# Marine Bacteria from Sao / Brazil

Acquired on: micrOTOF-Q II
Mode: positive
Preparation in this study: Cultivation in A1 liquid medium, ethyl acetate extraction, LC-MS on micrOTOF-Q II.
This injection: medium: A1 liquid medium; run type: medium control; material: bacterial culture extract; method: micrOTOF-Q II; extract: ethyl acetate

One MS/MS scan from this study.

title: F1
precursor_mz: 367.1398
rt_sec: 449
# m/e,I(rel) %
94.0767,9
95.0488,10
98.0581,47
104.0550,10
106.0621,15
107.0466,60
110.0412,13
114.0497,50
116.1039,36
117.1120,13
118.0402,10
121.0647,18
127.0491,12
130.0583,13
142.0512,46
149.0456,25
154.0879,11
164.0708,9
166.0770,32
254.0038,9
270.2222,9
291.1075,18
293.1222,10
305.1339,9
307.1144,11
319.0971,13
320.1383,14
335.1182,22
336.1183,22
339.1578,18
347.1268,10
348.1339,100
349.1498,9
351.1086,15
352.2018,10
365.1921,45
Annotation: Precursor loses C2H4O2 to 307.1144. Small ions: 117.1120 C4H13N4+.
